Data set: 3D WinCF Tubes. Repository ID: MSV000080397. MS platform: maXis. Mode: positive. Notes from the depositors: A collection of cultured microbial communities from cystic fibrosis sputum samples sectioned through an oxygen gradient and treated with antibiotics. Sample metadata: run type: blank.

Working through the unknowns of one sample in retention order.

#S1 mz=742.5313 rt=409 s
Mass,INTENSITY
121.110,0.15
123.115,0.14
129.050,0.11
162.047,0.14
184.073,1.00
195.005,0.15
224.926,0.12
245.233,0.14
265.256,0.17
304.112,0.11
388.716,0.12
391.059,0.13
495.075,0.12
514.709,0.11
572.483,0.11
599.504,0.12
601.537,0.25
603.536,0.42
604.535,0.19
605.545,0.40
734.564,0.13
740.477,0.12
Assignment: Formula candidates: C41H77NO8P+ (score 0.10, explains 71%).

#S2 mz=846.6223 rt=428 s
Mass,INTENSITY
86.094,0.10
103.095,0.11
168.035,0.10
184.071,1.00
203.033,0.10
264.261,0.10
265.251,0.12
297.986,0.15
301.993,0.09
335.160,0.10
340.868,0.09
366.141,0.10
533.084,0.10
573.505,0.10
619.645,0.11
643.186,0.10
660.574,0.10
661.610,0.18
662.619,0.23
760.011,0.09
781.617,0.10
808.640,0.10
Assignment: Ion C46H89NO10P+, likely [M+H]+ of C46H88NO10P; structure open. Class: Glycerophospholipids. (p = 0.74).
Peaks: 203.033 = C11H7O4+; 265.251 = C18H33O+; 335.160 = C15H28O6P+; 573.505 = C34H69O6+; 661.610 = C43H81O4+; 662.619 = C39H85NO4P+

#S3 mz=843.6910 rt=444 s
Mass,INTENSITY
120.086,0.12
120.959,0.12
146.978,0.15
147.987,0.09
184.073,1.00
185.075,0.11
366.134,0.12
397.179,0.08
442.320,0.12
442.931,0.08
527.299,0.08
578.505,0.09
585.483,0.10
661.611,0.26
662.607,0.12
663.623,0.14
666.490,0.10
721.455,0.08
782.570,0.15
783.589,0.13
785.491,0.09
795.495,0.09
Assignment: A weak lead: PC O-40:3, C48H92NO7P, [M+NH4]+. A better scan would help confirm this. (p = 0.64).
Peaks: 662.607 = C42H80NO4+

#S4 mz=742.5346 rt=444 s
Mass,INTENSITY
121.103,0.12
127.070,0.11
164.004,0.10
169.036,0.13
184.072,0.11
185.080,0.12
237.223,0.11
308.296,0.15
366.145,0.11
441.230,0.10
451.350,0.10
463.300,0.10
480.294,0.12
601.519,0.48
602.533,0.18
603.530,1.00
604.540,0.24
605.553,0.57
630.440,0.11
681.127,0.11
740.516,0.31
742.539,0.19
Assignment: Ion formula probably C41H77NO8P+. (p = 0.74).
Peaks: 185.080 = C9H13O4+; 308.296 = C20H38NO+; 451.350 = C24H52O5P+; 601.519 = C39H69O4+; 603.530 = C39H71O4+; 605.553 = C39H73O4+; 742.539 = C41H77NO8P+ precursor

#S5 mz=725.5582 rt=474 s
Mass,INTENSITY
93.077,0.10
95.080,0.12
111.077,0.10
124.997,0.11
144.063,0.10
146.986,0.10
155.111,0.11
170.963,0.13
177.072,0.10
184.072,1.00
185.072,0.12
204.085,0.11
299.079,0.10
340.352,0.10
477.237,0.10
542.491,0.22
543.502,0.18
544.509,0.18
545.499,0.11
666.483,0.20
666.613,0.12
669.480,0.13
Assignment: Ion C41H78N2O6P+, likely [M+H]+ of C41H77N2O6P; structure open. Class: Sphingolipids. (p = 0.74).
Peaks: 124.997 = C4HN2O3+; 542.491 = C36H64NO2+; 544.509 = C36H66NO2+; 666.483 = C38H69NO6P+ (C3H9N lost)

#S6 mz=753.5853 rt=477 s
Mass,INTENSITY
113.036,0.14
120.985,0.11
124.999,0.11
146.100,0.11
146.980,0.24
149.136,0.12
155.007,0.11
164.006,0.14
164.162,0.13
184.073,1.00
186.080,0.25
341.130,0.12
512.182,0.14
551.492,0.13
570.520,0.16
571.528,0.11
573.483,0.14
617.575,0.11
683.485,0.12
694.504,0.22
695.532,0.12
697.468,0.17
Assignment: Ion formula probably C43H82N2O6P+. A better scan would help confirm this. (p = 0.72).
Peaks: 113.036 = C2H10O3P+; 124.999 = C2H6O4P+; 570.520 = C38H68NO2+; 695.532 = C41H76O6P+ (C2H6N2 lost)

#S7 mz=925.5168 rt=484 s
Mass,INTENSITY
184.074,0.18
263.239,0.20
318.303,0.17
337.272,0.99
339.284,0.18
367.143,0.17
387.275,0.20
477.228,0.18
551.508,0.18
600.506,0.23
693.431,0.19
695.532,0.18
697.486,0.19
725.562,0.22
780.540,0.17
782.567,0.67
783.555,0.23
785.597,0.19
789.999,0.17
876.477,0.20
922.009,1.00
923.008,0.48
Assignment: Ion formula probably C45H83O15P2+.

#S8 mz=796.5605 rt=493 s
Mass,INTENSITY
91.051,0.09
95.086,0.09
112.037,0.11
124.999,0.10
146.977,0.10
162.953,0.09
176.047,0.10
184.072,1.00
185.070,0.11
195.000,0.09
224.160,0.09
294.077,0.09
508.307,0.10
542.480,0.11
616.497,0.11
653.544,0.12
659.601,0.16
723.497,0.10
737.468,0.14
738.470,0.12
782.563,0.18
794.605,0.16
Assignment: Precursor loses C6H12O6 to 616.497. Small ions: 95.086 C7H11+.

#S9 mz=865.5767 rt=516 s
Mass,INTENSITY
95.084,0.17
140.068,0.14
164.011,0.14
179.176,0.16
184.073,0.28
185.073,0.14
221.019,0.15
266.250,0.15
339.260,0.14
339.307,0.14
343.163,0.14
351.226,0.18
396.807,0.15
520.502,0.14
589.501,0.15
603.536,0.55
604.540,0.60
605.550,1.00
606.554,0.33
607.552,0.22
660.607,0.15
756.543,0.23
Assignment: A weak lead: PI 36:1, C45H85O13P, [M+H]+. (p = 0.57).
Peaks: 95.084 = C7H11+; 221.019 = C7H10O6P+; 343.163 = C17H28O5P+; 351.226 = C17H36O5P+; 589.501 = C34H69O7+; 603.536 = C39H71O4+; 605.550 = C39H73O4+

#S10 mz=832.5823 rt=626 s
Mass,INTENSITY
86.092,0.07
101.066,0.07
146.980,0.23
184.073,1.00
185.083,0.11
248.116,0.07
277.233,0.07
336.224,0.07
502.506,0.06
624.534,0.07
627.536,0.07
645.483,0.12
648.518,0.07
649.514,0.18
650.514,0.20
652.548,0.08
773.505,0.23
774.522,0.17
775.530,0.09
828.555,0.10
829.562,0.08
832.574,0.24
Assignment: Likely the lipid PC 40:7 (C48H82NO8P, [M+H]+). (p = 0.80).
Peaks: 627.536 = C41H71O4+; 645.483 = C36H70O7P+; 773.505 = C45H74O8P+ (C3H9N lost); 775.530 = C45H76O8P+ (C3H7N lost); 832.574 = C48H83NO8P+ precursor

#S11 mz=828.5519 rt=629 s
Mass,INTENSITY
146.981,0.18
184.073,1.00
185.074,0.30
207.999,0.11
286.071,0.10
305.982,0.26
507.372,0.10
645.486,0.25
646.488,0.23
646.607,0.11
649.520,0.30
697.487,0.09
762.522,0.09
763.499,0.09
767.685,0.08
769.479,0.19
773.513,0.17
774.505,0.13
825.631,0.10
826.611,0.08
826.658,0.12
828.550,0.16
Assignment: Ion formula probably C48H79NO8P+. (p = 0.74).
Peaks: 207.999 = C5H7NO6P+; 286.071 = C15H12NO5+; 646.488 = C39H69NO4P+; 649.520 = C43H69O4+; 769.479 = C45H70O8P+ (C3H9N lost); 773.513 = C45H74O8P+ (C3H5N lost); 774.505 = C44H73NO8P+ (C4H6 lost); 828.550 = C48H79NO8P+ precursor

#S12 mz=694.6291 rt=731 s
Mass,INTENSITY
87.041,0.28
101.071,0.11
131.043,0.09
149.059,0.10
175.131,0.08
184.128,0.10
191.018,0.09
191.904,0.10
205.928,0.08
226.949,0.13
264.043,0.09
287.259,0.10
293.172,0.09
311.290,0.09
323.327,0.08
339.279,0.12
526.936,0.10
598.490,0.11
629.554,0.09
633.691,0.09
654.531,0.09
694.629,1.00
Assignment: Small ions: 101.071 C4H9N2O+.
